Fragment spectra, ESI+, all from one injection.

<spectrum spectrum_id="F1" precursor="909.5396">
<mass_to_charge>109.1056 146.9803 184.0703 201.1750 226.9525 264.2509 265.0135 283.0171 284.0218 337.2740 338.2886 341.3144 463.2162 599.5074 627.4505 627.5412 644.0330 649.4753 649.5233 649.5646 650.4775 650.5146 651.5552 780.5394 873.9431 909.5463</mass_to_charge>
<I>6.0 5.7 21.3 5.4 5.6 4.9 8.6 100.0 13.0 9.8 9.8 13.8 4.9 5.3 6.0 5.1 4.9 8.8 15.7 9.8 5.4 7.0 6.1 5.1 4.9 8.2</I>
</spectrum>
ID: Probably PI 38:4, C47H83O13P, as [M+Na]+. Elutes at 379 s.

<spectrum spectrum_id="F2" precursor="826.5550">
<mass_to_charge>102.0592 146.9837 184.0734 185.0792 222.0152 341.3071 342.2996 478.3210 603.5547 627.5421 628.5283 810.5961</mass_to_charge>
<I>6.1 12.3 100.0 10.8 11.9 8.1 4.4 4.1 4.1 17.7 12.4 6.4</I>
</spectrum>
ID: Tentative composition C45H81NO10P+. Elutes at 387 s.
Annotated peaks: m/z 184.0734 C5H15NO4P+ | m/z 222.0152 C6H9NO6P+ | m/z 342.2996 C20H40NO3+ | m/z 628.5283 C40H70NO4+

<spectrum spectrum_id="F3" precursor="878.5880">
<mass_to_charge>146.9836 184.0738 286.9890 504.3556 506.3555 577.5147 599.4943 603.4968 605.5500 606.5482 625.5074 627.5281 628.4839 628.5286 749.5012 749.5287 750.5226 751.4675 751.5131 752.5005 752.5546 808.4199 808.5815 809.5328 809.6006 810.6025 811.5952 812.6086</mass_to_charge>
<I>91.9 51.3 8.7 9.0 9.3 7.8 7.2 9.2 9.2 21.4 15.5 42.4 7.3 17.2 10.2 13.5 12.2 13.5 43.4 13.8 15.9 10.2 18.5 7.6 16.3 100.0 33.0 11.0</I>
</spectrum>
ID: Tentative composition C47H86NNaO10P+. This ion alone may not settle the call. Elutes at 422 s.
Annotated peaks: m/z 809.6006 C47H86O8P+ loss of NNaO2

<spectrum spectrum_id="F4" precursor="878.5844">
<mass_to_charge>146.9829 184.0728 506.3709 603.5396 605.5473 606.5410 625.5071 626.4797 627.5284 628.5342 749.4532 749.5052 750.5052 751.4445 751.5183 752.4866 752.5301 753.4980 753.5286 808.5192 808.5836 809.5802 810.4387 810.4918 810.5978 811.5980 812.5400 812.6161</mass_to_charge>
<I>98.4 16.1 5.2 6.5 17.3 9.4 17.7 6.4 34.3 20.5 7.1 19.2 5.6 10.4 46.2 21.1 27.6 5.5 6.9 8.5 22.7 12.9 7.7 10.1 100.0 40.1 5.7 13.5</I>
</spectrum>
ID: Tentative composition C47H86NNaO10P+. This ion alone may not settle the call. Elutes at 487 s.
Annotated peaks: m/z 751.4445 C39H69NaO10P+

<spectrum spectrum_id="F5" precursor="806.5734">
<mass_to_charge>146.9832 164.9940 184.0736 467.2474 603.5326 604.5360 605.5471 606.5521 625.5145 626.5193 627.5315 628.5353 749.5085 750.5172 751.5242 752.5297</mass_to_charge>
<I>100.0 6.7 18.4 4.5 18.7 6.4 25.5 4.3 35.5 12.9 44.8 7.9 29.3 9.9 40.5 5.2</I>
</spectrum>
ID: Probably PC 38:6, C46H80NO8P, as [M+H]+. Elutes at 492 s.
Annotated peaks: m/z 164.9940 C4H6O5P+ | m/z 603.5326 C39H71O4+ | m/z 605.5471 C39H73O4+ | m/z 749.5085 C43H74O8P+ loss of C3H7N | m/z 751.5242 C43H76O8P+ loss of C3H5N

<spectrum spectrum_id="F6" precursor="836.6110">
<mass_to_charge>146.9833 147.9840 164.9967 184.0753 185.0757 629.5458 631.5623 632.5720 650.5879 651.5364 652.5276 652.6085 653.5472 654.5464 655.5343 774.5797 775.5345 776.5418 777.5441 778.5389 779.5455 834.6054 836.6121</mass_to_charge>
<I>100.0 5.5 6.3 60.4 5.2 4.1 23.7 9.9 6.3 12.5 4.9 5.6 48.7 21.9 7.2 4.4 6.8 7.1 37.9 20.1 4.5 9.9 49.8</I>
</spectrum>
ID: Tentative composition C46H88NNaO8P+. Class: Glycerophospholipids. Elutes at 493 s.
Annotated peaks: m/z 184.0753 C12H10NO+ | m/z 777.5441 C43H79NaO8P+ loss of C3H9N | m/z 778.5389 C42H78NNaO8P+ loss of C4H10 | m/z 836.6121 C46H88NNaO8P+ (precursor)

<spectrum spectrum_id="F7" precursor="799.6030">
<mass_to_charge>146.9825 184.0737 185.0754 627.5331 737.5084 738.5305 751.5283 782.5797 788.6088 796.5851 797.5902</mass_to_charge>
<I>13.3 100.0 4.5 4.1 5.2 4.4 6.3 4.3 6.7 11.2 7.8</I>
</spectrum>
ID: Tentative composition C45H85NO8P+. Elutes at 506 s.

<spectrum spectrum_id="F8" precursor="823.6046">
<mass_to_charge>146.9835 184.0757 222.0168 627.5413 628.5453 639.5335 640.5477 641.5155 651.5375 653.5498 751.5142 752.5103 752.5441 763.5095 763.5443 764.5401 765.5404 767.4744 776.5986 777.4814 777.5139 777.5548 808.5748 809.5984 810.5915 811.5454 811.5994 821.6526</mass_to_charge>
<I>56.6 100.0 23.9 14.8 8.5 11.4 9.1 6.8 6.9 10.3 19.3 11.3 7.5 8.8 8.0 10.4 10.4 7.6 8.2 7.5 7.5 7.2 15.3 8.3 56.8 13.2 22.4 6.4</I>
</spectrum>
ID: Tentative composition C47H85NO8P+. Elutes at 516 s.

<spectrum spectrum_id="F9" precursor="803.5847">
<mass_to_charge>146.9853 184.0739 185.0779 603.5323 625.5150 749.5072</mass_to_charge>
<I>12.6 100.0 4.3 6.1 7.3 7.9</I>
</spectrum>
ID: Tentative composition C43H84N2O9P+. Elutes at 522 s.

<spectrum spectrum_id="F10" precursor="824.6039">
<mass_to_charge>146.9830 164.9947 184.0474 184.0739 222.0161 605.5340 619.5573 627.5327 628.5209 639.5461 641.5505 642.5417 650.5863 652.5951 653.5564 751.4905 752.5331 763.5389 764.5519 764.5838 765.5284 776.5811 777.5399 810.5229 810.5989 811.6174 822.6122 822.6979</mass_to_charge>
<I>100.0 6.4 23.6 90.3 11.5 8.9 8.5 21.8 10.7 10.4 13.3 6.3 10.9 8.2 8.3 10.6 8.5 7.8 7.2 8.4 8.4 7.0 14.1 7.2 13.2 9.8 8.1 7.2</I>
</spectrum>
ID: Tentative composition C47H85NO8P+. Elutes at 527 s.

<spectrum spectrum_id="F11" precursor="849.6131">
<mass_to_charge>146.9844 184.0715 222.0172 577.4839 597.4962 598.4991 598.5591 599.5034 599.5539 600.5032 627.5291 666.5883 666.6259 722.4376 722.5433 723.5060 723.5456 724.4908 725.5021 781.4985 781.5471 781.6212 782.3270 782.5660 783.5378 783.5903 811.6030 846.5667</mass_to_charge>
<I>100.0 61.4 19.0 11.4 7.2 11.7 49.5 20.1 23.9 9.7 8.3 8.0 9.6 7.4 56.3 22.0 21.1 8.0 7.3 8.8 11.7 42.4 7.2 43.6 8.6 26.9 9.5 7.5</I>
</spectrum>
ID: A weak lead: PC 40:7, C48H82NO8P, [M+NH4]+. Elutes at 530 s.
Annotated peaks: m/z 184.0715 C5H15NO4P+ | m/z 722.5433 C42H77NO6P+ | m/z 724.4908 C40H71NO8P+ | m/z 781.5471 C43H78N2O8P+ loss of C5H8 | m/z 782.5660 C44H81NO8P+ loss of C4H5N | m/z 783.5378 C46H76N2O6P+ loss of C2H10O2

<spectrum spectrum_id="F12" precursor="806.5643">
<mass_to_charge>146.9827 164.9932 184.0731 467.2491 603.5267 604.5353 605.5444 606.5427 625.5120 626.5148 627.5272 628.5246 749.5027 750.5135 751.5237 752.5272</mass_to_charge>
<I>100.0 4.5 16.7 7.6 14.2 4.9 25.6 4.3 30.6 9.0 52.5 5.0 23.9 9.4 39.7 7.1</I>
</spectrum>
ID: A weak lead: PC 38:6, C46H80NO8P, [M+H]+. Elutes at 536 s.
Annotated peaks: m/z 164.9932 C4H6O5P+ | m/z 184.0731 C5H15NO4P+ | m/z 606.5427 C38H72NO4+ | m/z 751.5237 C43H76O8P+ loss of C3H5N

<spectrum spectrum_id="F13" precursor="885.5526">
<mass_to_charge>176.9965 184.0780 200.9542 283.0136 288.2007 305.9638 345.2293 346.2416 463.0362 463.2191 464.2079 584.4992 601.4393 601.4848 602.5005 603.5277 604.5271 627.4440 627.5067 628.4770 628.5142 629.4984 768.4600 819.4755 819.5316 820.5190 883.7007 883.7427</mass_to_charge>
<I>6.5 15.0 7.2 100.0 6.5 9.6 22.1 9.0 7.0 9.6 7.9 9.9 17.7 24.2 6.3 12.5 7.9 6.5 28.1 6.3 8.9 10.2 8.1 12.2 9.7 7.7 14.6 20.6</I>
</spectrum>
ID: Tentative composition C47H82O13P+. This ion alone may not settle the call. Elutes at 538 s.
Annotated peaks: m/z 283.0136 C15H8O4P+ | m/z 345.2293 C18H33O6+ | m/z 601.4848 C38H65O5+ | m/z 627.4440 C35H63O9+ | m/z 629.4984 C36H69O8+ | m/z 819.4755 C45H72O11P+ loss of C2H10O2

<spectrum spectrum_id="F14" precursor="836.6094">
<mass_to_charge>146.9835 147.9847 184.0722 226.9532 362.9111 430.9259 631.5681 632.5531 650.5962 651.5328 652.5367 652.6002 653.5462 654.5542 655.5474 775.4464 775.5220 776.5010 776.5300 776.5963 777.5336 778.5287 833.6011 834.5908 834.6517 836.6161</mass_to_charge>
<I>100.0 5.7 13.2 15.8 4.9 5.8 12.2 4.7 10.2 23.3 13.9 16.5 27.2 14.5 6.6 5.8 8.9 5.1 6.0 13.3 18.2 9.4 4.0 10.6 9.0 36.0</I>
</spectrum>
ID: Ion C48H87NO8P+, likely [M+H]+ of C48H86NO8P; structure open. Class: Glycerophospholipids. Elutes at 561 s.
Annotated peaks: m/z 184.0722 C5H15NO4P+ | m/z 631.5681 C41H75O4+ | m/z 652.5367 C39H75NO4P+ | m/z 652.6002 C44H78NO2+ | m/z 776.5963 C46H83NO6P+ loss of C2H4O2 | m/z 836.6161 C48H87NO8P+ (precursor)

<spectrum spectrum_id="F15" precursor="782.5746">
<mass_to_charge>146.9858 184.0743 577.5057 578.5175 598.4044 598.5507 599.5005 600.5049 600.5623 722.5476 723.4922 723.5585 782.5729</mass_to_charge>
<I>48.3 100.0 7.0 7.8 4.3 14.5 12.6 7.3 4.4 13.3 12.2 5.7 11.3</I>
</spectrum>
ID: A weak lead: PC 36:4, C44H80NO8P, [M+H]+. A better scan would help confirm this. Elutes at 564 s.
Annotated peaks: m/z 599.5005 C39H67O4+ | m/z 600.5049 C35H71NO4P+ | m/z 722.5476 C42H77NO6P+ loss of C2H4O2 | m/z 723.4922 C41H72O8P+ loss of C3H9N | m/z 782.5729 C44H81NO8P+ (precursor)

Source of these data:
Instrument: maXis
Run type: blank
Method: positive mode LC-MS/MS, maXis
Dataset: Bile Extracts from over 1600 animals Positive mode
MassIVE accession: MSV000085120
